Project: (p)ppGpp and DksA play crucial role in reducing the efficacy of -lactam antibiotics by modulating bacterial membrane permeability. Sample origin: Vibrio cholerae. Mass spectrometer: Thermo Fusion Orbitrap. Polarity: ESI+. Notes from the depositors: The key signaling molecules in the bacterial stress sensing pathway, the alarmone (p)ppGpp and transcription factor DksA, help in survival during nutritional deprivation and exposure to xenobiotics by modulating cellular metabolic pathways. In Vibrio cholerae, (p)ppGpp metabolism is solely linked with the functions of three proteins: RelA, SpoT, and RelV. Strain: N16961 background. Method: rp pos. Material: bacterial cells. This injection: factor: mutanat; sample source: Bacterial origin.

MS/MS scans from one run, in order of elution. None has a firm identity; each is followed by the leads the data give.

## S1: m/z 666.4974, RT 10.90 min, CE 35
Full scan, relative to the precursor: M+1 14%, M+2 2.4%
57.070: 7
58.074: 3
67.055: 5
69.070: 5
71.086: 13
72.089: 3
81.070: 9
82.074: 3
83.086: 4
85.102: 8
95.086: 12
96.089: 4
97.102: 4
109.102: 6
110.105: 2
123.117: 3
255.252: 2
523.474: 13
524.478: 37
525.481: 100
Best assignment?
Ion formula probably C35H71NO8P+. The selected precursor is its M+2 isotope peak.

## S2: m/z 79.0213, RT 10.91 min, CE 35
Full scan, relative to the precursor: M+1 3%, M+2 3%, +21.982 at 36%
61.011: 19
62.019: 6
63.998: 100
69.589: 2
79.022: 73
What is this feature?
Best structure, with high confidence: Dimethyl sulfoxide, C[S+](C)[O-] (C2H6OS, [M+H]+).
Fragment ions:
79.022 = precursor
61.011 = C2H5S+ (loss of H2O)
Candidates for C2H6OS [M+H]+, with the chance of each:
Dimethyl sulfoxide, C[S+](C)[O-] (90%)
other (10%)

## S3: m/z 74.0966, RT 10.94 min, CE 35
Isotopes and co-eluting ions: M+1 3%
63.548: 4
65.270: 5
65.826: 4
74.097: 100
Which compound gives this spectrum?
Composition C4H12N+; not identified further. May be an in-source fragment.

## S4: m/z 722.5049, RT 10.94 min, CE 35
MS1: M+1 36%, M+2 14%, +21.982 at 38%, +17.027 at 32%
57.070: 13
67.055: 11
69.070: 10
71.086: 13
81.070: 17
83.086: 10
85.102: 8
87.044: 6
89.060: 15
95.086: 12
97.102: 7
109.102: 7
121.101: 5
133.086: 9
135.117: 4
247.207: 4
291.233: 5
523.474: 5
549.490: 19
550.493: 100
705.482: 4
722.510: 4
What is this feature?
Composition C38H74O10P+; not identified further. Class: Glycerophospholipids. The selected precursor is its M+1 isotope peak.

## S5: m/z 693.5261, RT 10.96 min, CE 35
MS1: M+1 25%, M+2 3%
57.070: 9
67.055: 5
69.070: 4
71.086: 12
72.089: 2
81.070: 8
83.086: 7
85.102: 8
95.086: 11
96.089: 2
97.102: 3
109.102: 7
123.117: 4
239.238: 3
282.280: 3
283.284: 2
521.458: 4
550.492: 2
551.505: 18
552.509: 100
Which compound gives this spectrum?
Composition C37H75NO8P+; not identified further. The selected precursor is its M+1 isotope peak.

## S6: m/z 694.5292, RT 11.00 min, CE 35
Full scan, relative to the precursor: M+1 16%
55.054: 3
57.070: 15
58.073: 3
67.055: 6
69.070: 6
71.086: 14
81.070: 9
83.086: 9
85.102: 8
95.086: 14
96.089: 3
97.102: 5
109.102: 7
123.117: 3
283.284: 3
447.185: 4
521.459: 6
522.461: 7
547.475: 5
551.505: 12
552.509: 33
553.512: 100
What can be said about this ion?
Losses from the precursor: C2H8NO4P to 553.512. Low-mass fragments fit 109.102 C8H13+, 97.102 C7H13+, 95.086 C7H11+, 85.102 C6H13+, 83.086 C6H11+, 81.070 C6H9+, 71.086 C5H11+, 69.070 C5H9+, 67.055 C5H7+, 57.070 C4H9+. No confident formula. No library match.

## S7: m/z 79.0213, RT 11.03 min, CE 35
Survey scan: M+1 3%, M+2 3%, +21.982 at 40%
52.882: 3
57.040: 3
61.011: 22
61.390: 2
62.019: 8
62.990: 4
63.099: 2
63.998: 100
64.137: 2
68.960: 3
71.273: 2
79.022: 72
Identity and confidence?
Best structure, with high confidence: Dimethyl sulfoxide, C[S+](C)[O-] (C2H6OS, [M+H]+).
Fragment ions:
79.022 = precursor
62.990 = CH3OS+ (loss of CH4)
61.011 = C2H5S+ (loss of H2O)
Candidates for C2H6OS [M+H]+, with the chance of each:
Dimethyl sulfoxide, C[S+](C)[O-] (91%)
other (9%)

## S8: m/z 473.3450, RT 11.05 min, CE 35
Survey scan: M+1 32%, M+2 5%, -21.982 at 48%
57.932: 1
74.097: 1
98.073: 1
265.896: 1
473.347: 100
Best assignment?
Composition C24H50NaO7+; not identified further. This ion alone may not settle the call.

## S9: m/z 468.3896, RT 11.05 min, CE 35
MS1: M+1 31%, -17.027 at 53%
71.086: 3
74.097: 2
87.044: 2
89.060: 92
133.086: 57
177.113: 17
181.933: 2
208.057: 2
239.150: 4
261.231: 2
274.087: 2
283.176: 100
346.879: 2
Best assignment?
Ion C24H54NO7+, likely [M+NH4]+ of C24H50O7; structure open. Class: Organooxygen compounds.
Fragment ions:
283.176 = C12H27O7+
Candidates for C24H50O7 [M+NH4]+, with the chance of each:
Hexaethylene glycol monododecyl ether, CCCCCCCCCCCCOCCOCCOCCOCCOCCOCCO (15%)
CCCCCCCCCCC(C)OCCOCCOCCOCCOCCOCCO (in silico) (5%)
CCCCCCCC(CCCC)OCCOCCOCCOCCOCCOCCO (4%)
other (76%)

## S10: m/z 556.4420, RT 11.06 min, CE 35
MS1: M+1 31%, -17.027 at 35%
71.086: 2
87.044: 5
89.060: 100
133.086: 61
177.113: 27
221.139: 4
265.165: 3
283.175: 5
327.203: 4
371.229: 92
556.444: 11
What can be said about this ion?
[M+NH4]+ of C28H58O9; probably Octaethylene glycol monododecyl ether, CCCCCCCCCCCCOCCOCCOCCOCCOCCOCCOCCOCCO or a near isomer. Class: Organooxygen compounds.
Fragment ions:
556.444 = precursor
371.229 = C16H35O9+
177.113 = C8H17O4+
133.086 = C6H13O3+
89.060 = C4H9O2+
87.044 = C4H7O2+
Candidates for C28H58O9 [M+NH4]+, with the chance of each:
Octaethylene glycol monododecyl ether, CCCCCCCCCCCCOCCOCCOCCOCCOCCOCCOCCOCCO (74%)
other (26%)

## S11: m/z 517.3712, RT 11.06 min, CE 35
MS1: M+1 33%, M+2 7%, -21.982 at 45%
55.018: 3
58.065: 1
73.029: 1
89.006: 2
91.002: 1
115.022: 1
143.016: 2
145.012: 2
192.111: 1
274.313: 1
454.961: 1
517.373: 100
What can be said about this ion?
Composition C26H54NaO8+; not identified further. This ion alone may not settle the call.

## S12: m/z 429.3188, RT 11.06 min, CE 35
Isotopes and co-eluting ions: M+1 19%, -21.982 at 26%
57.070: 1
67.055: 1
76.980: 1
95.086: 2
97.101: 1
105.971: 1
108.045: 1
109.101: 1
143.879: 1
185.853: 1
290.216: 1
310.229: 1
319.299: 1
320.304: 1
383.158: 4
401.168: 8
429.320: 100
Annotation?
Composition C22H46NaO6+; not identified further. This ion alone may not settle the call.

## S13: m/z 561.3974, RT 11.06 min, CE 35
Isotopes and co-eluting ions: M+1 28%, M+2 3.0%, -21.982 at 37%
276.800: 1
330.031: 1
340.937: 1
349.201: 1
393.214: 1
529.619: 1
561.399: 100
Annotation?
Ion formula probably C28H58NaO9+.

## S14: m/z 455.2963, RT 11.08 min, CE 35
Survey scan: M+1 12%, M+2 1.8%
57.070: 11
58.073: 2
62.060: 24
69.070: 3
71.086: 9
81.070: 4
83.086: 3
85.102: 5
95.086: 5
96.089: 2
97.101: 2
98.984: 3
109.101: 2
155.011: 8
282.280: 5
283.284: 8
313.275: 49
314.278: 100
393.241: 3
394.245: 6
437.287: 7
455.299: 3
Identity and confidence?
Composition C21H45NO7P+; not identified further. The selected precursor is its M+1 isotope peak.

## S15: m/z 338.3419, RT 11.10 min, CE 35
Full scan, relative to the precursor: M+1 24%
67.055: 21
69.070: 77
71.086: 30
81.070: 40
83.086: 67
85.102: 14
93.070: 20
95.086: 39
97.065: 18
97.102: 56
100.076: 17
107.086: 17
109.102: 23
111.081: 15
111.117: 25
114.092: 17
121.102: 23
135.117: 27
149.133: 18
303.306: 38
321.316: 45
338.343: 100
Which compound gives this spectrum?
Ion C22H44NO+, likely [M+H]+ of C22H43NO; structure open. Class: Fatty Acyls.
Fragment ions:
338.343 = precursor
321.316 = C22H41O+ (loss of NH3)
303.306 = C22H39+ (loss of H2O + NH3)
149.133 = C11H17+
135.117 = C10H15+
121.102 = C9H13+
114.092 = C6H12NO+
111.117 = C8H15+
111.081 = C7H11O+
109.102 = C8H13+
107.086 = C8H11+
100.076 = C5H10NO+
97.102 = C7H13+
97.065 = C6H9O+
95.086 = C7H11+
93.070 = C7H9+
85.102 = C6H13+
83.086 = C6H11+
81.070 = C6H9+
71.086 = C5H11+
69.070 = C5H9+
67.055 = C5H7+

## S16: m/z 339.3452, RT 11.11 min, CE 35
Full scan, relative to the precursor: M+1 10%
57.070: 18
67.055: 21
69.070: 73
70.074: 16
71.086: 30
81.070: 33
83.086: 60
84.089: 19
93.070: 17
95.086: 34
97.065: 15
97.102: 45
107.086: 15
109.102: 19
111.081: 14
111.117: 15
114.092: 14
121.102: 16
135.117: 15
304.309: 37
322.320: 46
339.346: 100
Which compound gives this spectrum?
A weak lead: FA 22:1 amide, C22H43NO, [M+H]+. The selected precursor is its M+1 isotope peak.

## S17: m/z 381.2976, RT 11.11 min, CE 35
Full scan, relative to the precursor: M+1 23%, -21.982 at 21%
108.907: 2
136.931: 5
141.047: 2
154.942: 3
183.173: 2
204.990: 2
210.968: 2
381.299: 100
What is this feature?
Composition C21H42NaO4+; not identified further. This ion alone may not settle the call.

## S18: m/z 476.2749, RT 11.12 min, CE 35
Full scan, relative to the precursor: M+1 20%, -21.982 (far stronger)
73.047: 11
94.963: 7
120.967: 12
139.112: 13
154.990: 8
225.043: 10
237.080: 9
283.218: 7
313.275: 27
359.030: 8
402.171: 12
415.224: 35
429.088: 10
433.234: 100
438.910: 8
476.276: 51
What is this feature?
Likely the lipid LPE 16:0 (C21H44NO7P, [M+Na]+).
Fragment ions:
476.276 = precursor
433.234 = C19H39NaO7P+ (loss of C2H5N)
415.224 = C19H37NaO6P+ (loss of C2H7NO)
313.275 = C19H37O3+
154.990 = C6H4O3P+
139.112 = C9H15O+

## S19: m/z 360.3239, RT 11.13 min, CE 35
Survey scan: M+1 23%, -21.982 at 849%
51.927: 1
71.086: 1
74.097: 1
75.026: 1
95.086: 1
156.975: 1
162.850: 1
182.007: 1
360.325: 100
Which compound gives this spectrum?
Composition C22H43NNaO+; not identified further. This ion alone may not settle the call.

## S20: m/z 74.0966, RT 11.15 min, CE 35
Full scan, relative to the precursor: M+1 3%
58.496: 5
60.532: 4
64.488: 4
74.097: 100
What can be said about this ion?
Ion formula probably C4H12N+. This scan alone may not settle the call.

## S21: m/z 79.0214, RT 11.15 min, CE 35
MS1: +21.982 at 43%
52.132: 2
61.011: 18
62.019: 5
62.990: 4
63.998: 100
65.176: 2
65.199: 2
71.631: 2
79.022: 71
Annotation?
Best structure, with high confidence: Dimethyl sulfoxide, C[S+](C)[O-] (C2H6OS, [M+H]+).
Fragment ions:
79.022 = precursor
61.011 = C2H5S+ (loss of H2O)
Candidates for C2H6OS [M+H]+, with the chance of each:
Dimethyl sulfoxide, C[S+](C)[O-] (90%)
other (10%)

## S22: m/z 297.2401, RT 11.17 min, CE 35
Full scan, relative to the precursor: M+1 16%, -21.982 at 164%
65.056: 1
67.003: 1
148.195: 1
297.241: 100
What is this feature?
Composition C16H34NaO3+; not identified further. This ion alone may not settle the call.
